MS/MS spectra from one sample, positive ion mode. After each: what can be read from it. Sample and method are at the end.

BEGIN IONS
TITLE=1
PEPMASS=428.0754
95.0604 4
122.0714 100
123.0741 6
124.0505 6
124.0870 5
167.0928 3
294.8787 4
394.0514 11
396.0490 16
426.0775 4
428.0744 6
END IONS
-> Neutral losses: CH4O to 396.0490. Low-mass fragments fit 124.0870 C6H10N3+, 124.0505 C5H6N3O+, 122.0714 C6H8N3+. RT = 5.4 min

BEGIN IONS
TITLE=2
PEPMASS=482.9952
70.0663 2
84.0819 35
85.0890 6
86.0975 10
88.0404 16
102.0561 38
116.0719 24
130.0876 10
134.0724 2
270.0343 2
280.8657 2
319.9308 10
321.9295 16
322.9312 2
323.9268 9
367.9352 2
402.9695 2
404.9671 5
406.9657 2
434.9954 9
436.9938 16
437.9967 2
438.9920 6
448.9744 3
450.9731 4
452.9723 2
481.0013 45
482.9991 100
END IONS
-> Low-mass fragments fit 88.0404 C3H6NO2+, 86.0975 C5H12N+. Commonly read as 86.0975 (leucine or isoleucine immonium), though other structures fit. RT = 5.7 min

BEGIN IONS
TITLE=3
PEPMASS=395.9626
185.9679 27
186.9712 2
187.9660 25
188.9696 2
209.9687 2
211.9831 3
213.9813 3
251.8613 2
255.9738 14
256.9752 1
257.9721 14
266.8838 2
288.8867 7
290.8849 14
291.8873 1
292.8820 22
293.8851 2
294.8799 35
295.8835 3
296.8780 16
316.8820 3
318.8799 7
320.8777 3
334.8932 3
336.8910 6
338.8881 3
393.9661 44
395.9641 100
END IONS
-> Likely inorganic or metal-containing ion. (p = 0.80). RT = 5.4 min

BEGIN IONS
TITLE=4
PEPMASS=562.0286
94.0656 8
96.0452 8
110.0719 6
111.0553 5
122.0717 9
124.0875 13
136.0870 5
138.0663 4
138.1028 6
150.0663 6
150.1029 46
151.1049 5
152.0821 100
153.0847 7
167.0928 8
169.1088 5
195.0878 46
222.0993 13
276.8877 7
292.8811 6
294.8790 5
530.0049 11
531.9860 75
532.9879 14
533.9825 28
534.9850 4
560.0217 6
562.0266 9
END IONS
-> Low-mass fragments fit 138.1028 C7H12N3+, 136.0870 C7H10N3+, 96.0452 C5H6NO+, 94.0656 C6H8N+. RT = 6.0 min

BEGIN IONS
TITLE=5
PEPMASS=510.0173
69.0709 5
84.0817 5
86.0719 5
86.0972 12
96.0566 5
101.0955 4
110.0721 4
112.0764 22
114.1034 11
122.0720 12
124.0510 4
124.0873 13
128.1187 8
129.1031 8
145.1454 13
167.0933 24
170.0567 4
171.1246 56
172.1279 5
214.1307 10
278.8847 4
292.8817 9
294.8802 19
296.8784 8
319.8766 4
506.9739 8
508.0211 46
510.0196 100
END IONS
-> Low-mass fragments fit 145.1454 C6H17N4+, 129.1031 C6H13N2O+, 112.0764 C6H10NO+, 86.0972 C5H12N+, 84.0817 C5H10N+, 69.0709 C5H9+. Commonly read as 86.0972 (leucine or isoleucine immonium), though other structures fit. RT = 6.0 min

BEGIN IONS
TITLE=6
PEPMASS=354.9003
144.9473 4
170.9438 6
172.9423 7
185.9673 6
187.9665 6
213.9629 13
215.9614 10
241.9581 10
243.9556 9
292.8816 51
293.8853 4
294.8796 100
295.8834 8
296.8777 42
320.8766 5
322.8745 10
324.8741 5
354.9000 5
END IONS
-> Likely inorganic or metal-containing ion. (p = 0.80). RT = 5.5 min

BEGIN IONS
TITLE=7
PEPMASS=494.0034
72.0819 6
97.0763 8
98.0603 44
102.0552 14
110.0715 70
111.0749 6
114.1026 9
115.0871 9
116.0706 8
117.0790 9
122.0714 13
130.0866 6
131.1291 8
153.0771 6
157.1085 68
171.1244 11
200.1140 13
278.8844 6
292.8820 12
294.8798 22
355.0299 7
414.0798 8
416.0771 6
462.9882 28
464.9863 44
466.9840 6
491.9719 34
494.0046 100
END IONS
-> Low-mass fragments fit 157.1085 C6H13N4O+, 131.1291 C5H15N4+, 130.0866 C6H12NO2+, 122.0714 C6H8N3+, 116.0706 C5H10NO2+, 115.0871 C5H11N2O+, 114.1026 C5H12N3+, 102.0552 C4H8NO2+, 98.0603 C5H8NO+, 97.0763 C5H9N2+. RT = 5.6 min

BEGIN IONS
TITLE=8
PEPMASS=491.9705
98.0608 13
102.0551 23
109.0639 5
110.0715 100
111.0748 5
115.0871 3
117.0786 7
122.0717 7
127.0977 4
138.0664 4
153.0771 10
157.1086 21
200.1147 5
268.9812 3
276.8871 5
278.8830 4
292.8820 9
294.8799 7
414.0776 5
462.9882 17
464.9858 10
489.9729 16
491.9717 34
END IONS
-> Low-mass fragments fit 157.1086 C6H13N4O+, 102.0551 C4H8NO2+, 98.0608 C5H8NO+. RT = 5.6 min

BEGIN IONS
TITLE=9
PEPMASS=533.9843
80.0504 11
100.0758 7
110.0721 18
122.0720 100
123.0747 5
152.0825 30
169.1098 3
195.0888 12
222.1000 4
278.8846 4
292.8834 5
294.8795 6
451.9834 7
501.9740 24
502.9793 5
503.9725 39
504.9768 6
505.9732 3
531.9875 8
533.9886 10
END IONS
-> Neutral losses: CH2O to 503.9725. Low-mass fragments fit 80.0504 C5H6N+. RT = 6.0 min

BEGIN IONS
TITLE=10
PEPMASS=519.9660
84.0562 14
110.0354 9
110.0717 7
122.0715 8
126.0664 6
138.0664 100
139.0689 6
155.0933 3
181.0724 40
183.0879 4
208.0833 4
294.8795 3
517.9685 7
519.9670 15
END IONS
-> Low-mass fragments fit 138.0664 C6H8N3O+, 122.0715 C6H8N3+. RT = 5.6 min

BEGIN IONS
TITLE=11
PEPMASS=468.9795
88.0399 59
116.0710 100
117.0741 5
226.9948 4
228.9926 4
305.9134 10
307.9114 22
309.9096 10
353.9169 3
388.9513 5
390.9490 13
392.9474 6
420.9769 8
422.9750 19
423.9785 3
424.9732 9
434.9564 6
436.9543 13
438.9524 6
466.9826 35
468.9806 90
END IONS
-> Likely inorganic or metal-containing ion. (p = 0.80). RT = 5.5 min

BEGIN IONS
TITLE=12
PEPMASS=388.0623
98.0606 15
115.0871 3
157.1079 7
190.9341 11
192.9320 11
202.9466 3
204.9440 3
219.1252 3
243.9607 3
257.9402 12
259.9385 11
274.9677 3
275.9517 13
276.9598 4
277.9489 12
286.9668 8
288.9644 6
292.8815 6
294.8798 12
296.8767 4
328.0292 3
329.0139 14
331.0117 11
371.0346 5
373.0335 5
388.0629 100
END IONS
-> Likely inorganic or metal-containing ion. (p = 0.80). RT = 5.6 min

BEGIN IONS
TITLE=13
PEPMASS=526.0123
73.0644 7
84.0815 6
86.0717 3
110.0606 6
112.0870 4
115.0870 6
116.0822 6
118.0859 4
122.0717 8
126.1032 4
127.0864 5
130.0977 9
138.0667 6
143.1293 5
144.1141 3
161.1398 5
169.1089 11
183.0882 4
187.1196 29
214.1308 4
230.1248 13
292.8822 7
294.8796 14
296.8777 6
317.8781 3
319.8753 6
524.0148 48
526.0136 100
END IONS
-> Low-mass fragments fit 161.1398 C6H17N4O+, 143.1293 C6H15N4+, 130.0977 C5H12N3O+, 118.0859 C5H12NO2+, 115.0870 C5H11N2O+, 112.0870 C5H10N3+, 110.0606 C6H8NO+, 84.0815 C5H10N+. RT = 5.6 min

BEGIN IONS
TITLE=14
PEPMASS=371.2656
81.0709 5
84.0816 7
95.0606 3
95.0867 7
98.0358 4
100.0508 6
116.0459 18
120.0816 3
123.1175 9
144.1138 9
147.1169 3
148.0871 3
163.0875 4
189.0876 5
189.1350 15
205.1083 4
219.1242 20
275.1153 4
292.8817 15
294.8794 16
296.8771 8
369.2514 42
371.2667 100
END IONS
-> Ranked ion formulas (unconfirmed): C18H35N4O4+ (63% of fragment height). Low-mass fragments fit 148.0871 C8H10N3+, 147.1169 C11H15+, 123.1175 C9H15+, 120.0816 C8H10N+, 95.0606 C5H7N2+, 84.0816 C5H10N+, 81.0709 C6H9+. Commonly read as 84.0816 (lysine or pipecolate immonium), though other structures fit. RT = 5.4 min

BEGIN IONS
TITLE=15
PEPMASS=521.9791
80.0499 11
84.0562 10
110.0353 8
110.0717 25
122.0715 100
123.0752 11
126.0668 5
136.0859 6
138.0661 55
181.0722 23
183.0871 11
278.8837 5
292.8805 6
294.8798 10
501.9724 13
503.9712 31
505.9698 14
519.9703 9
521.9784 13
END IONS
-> Neutral losses: HF to 501.9724. Low-mass fragments fit 138.0661 C6H8N3O+, 122.0715 C6H8N3+, 80.0499 C5H6N+. RT = 5.4 min

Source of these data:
Species: Aplysina (sponge)
Sample metadata: extract: dichloromethane-methanol (1:1); method: C18 reversed phase, positive ESI, Bruker ImpactII Qq-TOF; material: frozen sponge tissue
Data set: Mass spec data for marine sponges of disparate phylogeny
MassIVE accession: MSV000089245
